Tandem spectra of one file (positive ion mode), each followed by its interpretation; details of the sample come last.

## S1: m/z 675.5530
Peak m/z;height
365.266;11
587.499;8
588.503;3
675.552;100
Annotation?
Ion formula probably C40H76NaO6+. Eluted at 590 s.
Peak formulas, by exact mass: 365.266 = C20H38NaO4+; 587.499 = C36H68NaO4+; 675.552 = precursor

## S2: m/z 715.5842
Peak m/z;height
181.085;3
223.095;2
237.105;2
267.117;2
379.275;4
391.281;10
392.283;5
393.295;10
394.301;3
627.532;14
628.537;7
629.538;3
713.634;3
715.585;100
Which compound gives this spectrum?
Ion formula probably C45H79O6+. A better scan would help confirm this. Eluted at 553 s.

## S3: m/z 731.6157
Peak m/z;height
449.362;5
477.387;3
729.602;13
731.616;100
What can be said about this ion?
Ion formula probably C44H84NaO6+. A better scan would help confirm this. Eluted at 602 s.

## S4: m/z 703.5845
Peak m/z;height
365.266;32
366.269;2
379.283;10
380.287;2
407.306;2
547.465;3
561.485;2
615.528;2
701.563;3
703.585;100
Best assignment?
Ion formula probably C42H80NaO6+. Eluted at 568 s.

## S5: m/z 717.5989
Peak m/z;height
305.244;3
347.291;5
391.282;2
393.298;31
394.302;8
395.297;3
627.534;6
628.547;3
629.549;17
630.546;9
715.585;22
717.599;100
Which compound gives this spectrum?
Ion formula probably C43H82NaO6+. A better scan would help confirm this. Eluted at 585 s.
Peak formulas, by exact mass: 305.244 = C18H34NaO2+; 347.291 = C21H40NaO2+; 717.599 = precursor

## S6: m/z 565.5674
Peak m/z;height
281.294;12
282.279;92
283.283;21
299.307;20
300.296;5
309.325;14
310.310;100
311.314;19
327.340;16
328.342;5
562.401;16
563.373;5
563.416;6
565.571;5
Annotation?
Ion formula probably C36H73N2O2+. This spectrum alone may not be enough to confirm it. Eluted at 571 s.
Peak formulas, by exact mass: 281.294 = C18H37N2+; 282.279 = C18H36NO+; 309.325 = C20H41N2+; 310.310 = C20H40NO+; 565.571 = precursor
Candidates for C36H72N2O2 [M+H]+, with the chance of each: N-[2-(hexadecanoylamino)ethyl]octadecanamide, CCCCCCCCCCCCCCCCCC(=O)NCCNC(=O)CCCCCCCCCCCCCCC (0.11); CCCCCCCCCCCCCCCC(=O)NCCN(CC)C(=O)CCCCCCCCCCCCCCC (in silico) (0.05); something else (0.84)

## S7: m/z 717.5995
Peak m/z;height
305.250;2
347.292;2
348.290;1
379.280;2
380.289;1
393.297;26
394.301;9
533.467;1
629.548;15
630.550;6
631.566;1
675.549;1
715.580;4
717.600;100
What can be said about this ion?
Likely formula C43H82O6 ([M+Na]+, ion C43H82NaO6+). A better scan would help confirm this. Eluted at 591 s.
Peak formulas, by exact mass: 347.292 = C21H40NaO2+; 379.280 = C21H40NaO4+; 393.297 = C22H42NaO4+; 717.600 = precursor

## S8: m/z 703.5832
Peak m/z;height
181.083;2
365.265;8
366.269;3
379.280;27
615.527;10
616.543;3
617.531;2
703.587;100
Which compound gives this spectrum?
Ion formula probably C42H80NaO6+. A better scan would help confirm this. Eluted at 600 s.
Peak formulas, by exact mass: 181.083 = C8H14NaO3+; 365.265 = C20H38NaO4+; 379.280 = C21H40NaO4+; 616.543 = C40H72O4+•; 703.587 = precursor
Candidates for C42H80O6 [M+Na]+, with the chance of each: 2,2-bis(dodecanoyloxymethyl)butyl dodecanoate, CCCCCCCCCCCC(=O)OCC(CC)(COC(=O)CCCCCCCCCCC)COC(=O)CCCCCCCCCCC (0.12); something else (0.88)

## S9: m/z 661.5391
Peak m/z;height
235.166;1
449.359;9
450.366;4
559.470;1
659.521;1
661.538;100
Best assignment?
Ion formula probably C39H74NaO6+. Eluted at 562 s.
Peak formulas, by exact mass: 235.166 = C13H24NaO2+; 449.359 = C26H50NaO4+; 661.538 = precursor

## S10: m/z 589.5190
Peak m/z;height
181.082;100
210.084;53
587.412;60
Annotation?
Ion formula probably C38H69O4+. A better scan would help confirm this. Eluted at 596 s.

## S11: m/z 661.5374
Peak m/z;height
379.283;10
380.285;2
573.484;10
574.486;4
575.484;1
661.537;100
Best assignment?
Likely formula C39H74O6 ([M+Na]+, ion C39H74NaO6+). Eluted at 574 s.

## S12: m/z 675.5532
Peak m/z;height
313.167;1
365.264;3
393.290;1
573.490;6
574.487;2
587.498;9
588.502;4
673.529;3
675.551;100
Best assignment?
Ion formula probably C40H76NaO6+. A better scan would help confirm this. Eluted at 548 s.

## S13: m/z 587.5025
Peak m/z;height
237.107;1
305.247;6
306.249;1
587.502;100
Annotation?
Ion formula probably C36H68NaO4+. A better scan would help confirm this. Eluted at 577 s.
Peak formulas, by exact mass: 305.247 = C20H33O2+; 587.502 = precursor

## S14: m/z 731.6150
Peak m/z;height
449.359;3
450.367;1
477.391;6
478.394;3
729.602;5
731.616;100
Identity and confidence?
Ion formula probably C44H84NaO6+. Eluted at 606 s.
Peak formulas, by exact mass: 449.359 = C26H50NaO4+; 731.616 = precursor

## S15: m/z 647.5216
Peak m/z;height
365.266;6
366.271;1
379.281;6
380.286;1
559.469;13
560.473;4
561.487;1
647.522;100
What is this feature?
Ion formula probably C38H72NaO6+. Eluted at 550 s.
Peak formulas, by exact mass: 379.281 = C21H40NaO4+; 561.487 = C36H65O4+; 647.522 = precursor

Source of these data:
MS platform: maXis
Run type: standard
Material: synthetic acyl ester mixture with fatty acid C4:0
Method: LC-MS/MS, maXis Q-ToF, positive mode
Study: Synthetic mixtures of acyl esters
